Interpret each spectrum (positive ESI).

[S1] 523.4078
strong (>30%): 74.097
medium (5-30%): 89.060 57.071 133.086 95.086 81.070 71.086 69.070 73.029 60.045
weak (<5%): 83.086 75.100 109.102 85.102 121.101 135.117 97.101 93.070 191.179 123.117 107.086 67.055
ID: Fragments with one fitting formula: 95.086 C7H11+, 89.060 C4H9O2+, 73.029 C3H5O2+. Possible markers: 89.060 (polyethylene glycol unit). RT 10.4 min.

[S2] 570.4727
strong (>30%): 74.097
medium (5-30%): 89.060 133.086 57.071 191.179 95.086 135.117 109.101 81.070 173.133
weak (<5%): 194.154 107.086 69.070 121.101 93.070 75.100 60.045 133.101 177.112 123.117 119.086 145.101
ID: Tentative composition C33H64NO6+. The call may need more than this one scan. Estimated probability 0.66. RT 10.5 min.
Assigned peaks: m/z 57.071 C4H9+; m/z 74.097 C4H12N+; m/z 81.070 C6H9+; m/z 95.086 C7H11+; m/z 109.101 C8H13+; m/z 191.179 C14H23+; m/z 194.154 C12H20NO+
Structure candidates for C33H63NO6 [M+H]+, most likely first: 0.12 CC(C)CCCCCCCCCCC(CC(=O)NCC(=O)O)OC(=O)CC(O)CCCCCCCCCC(C)C (in silico); 0.88 other

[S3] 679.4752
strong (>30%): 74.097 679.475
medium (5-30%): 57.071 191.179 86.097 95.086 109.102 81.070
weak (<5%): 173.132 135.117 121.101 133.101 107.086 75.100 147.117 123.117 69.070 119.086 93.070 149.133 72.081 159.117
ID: Fragments with one fitting formula: 109.102 C8H13+, 95.086 C7H11+, 86.097 C5H12N+. RT 10.4 min.

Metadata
Source given for the study: environmental samples
Instrument: Q Exactive HF
Preparation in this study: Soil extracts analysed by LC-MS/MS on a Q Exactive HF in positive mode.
Sample: method: positive mode LC-MS/MS, Q Exactive HF; material: forest soil; setting: forest
Data set: Tuebingen Forest Soil Meta-Metabolome
Tags: Soil, Meta-Metabolome
Accession: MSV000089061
